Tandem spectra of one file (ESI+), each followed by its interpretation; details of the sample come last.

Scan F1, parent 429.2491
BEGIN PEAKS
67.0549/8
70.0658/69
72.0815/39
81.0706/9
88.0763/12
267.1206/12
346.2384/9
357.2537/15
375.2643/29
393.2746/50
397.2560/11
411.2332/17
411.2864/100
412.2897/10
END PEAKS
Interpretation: Neutral losses: HCl to 393.2746. By mass alone: 88.0763 C4H10NO+, 81.0706 C6H9+, 72.0815 C4H10N+, 70.0658 C4H8N+, 67.0549 C5H7+. Often a marker: 70.0658 (proline immonium); isomers are possible. The spectrum may be mixed. Observed at 5.8 min. CE 40.

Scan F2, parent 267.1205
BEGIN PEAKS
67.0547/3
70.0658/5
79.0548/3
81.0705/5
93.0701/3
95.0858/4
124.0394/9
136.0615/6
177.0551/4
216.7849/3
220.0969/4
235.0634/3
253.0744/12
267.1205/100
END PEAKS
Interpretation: By mass alone: 95.0858 C7H11+, 93.0701 C7H9+, 81.0705 C6H9+, 79.0548 C6H7+, 70.0658 C4H8N+, 67.0547 C5H7+. Often a marker: 70.0658 (proline immonium); isomers are possible. The spectrum may be mixed. Observed at 5.7 min. CE 40.

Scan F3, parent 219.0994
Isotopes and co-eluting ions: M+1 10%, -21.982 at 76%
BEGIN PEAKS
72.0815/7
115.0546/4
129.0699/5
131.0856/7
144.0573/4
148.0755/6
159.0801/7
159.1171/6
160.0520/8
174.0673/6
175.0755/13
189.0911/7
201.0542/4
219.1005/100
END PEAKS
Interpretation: The ion is C11H16NaO3+. This ion alone may not settle the call. Observed at 5.7 min. CE 40.

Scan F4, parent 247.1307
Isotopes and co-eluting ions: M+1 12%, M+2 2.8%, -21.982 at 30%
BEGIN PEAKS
84.9602/4
91.0543/1 C7H7+ (C6H13NaO3 lost)
93.0702/2 C7H9+ (C6H11NaO3 lost)
100.0761/4
105.0697/1 C8H9+ (C5H11NaO3 lost)
121.1009/1 C9H13+ (C4H7NaO3 lost)
131.0859/2 C10H11+ (C3H9NaO3 lost)
145.1006/1 C11H13+ (C2H7NaO3 lost)
159.0804/2 C11H11O+ (C2H9NaO2 lost)
186.0317/2
187.0756/2
215.0699/1
229.0502/3
247.1301/100 C13H20NaO3+ (precursor)
END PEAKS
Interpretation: Tentative composition C13H20NaO3+. Confidence 0.54. Observed at 5.7 min. CE 40.

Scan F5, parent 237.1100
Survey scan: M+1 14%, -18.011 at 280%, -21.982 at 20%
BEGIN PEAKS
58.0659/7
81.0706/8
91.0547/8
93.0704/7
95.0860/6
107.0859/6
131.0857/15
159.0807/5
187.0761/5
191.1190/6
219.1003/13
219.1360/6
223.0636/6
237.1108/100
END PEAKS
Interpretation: Neutral losses: H2O to 219.1003. By mass alone: 107.0859 C8H11+, 95.0860 C7H11+, 93.0704 C7H9+, 81.0706 C6H9+, 58.0659 C3H8N+. Observed at 5.8 min. CE 40.

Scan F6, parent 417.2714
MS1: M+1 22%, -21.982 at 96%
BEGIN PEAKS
72.0799/7
107.0480/6 C5H8NaO+
145.0649/7 C10H9O+
167.0704/100 C9H11O3+
168.0734/6
173.0600/15 C11H9O2+
181.0496/46 C9H9O4+
191.0704/9 C11H11O3+
233.0814/6
300.9638/5
301.1773/10 C17H26NaO3+ (C5H12N2O lost)
387.1548/12
399.2730/14
399.3332/15
END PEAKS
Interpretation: Likely formula C22H38N2O4 ([M+Na]+, ion C22H38N2NaO4+). This ion alone may not settle the call. Confidence 0.83. Observed at 5.8 min. CE 40.

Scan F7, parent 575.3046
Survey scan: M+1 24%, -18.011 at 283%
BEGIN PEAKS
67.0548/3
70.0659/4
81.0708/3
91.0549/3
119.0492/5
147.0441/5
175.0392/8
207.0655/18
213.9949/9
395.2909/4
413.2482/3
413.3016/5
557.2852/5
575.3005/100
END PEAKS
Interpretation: By mass alone: 91.0549 C7H7+, 81.0708 C6H9+, 70.0659 C4H8N+, 67.0548 C5H7+. Often a marker: 91.0549 (benzyl or tropylium), 70.0659 (proline immonium); isomers are possible. Observed at 5.8 min. CE 40.

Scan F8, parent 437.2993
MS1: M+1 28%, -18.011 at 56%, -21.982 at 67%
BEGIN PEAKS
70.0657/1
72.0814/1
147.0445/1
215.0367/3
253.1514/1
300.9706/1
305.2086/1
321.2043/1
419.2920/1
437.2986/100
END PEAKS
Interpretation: By mass alone: 72.0814 C4H10N+, 70.0657 C4H8N+. Often a marker: 70.0657 (proline immonium); isomers are possible. Observed at 5.7 min. CE 40.

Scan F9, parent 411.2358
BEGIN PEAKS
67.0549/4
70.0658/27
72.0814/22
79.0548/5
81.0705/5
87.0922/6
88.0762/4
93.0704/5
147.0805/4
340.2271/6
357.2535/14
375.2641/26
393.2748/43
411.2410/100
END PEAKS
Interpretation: By mass alone: 93.0704 C7H9+, 88.0762 C4H10NO+, 87.0922 C4H11N2+, 81.0705 C6H9+, 79.0548 C6H7+, 72.0814 C4H10N+, 70.0658 C4H8N+, 67.0549 C5H7+. Often a marker: 70.0658 (proline immonium); isomers are possible. The spectrum may be mixed. Observed at 5.8 min. CE 40.

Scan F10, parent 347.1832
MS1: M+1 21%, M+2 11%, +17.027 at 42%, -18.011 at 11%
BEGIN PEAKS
64.9780/2
72.0812/2
79.0547/1 C6H7+
93.0703/1 C7H9+
95.0858/1 C7H11+
105.0701/1 C8H9+
107.0854/2 C8H11+
136.0616/2
300.9710/2
301.1254/3
315.0842/2
329.0995/2
329.1727/3 C18H26NaO4+ (H2O lost)
347.1820/100 C18H28NaO5+ (precursor)
END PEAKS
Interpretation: Tentative composition C18H28NaO5+. This ion alone may not settle the call. Confidence 0.79. Observed at 5.8 min. CE 40.

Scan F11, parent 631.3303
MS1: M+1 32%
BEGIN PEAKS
72.0814/3
203.0539/2 C6H12NaO6+
216.7922/4
216.8177/8
245.0638/9 C8H14NaO7+
289.0529/27 C9H14NaO9+
300.9507/3
347.2571/3 C20H36NaO3+
365.2665/13 C20H38NaO4+
383.2771/11 C20H40NaO5+
545.3326/3
587.3393/13
613.3177/8
631.3326/100 C29H52NaO13+ (precursor)
END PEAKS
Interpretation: Likely formula C29H52O13 ([M+Na]+, ion C29H52NaO13+). Confidence 0.71. Observed at 5.7 min. CE 40.

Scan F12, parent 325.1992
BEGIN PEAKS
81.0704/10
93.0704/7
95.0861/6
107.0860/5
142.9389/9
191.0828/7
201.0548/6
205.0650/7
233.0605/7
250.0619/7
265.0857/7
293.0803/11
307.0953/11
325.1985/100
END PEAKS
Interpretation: By mass alone: 107.0860 C8H11+, 95.0861 C7H11+, 93.0704 C7H9+, 81.0704 C6H9+. The spectrum may be mixed. Observed at 5.8 min. CE 40.

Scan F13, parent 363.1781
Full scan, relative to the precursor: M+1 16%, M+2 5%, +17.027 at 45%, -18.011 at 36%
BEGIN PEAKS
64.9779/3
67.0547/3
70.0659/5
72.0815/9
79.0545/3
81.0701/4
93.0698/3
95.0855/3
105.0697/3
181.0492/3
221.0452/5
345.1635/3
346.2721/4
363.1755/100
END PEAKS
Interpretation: By mass alone: 105.0697 C8H9+, 95.0855 C7H11+, 93.0698 C7H9+, 81.0701 C6H9+, 79.0545 C6H7+, 72.0815 C4H10N+, 70.0659 C4H8N+, 67.0547 C5H7+. Often a marker: 70.0659 (proline immonium); isomers are possible. Observed at 5.8 min. CE 40.

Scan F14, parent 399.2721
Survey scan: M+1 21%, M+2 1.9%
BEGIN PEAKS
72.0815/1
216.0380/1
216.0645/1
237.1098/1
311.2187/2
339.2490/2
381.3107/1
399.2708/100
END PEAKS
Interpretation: Tentative composition C20H40NaO6+. This scan alone may not settle the call. Observed at 5.8 min. CE 40.

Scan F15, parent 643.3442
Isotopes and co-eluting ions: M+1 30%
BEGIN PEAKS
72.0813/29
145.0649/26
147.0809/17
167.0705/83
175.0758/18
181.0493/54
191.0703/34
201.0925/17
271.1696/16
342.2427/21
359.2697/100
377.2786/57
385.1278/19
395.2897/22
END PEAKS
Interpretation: By mass alone: 72.0813 C4H10N+. Observed at 5.8 min. CE 40.

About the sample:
Source: Triticum aestivum
MS platform: Thermo Q Exactive HF-X Orbitrap
Sample: extract: 80% methanol; method: positive polarity, C18; material: grain; strain: Zhoumai 22; sample source: wheat grains; chromatography: Reversed phase; Thermo Hypersil GOLD C18 (100 x 2.1mm, 1.9um)
Project: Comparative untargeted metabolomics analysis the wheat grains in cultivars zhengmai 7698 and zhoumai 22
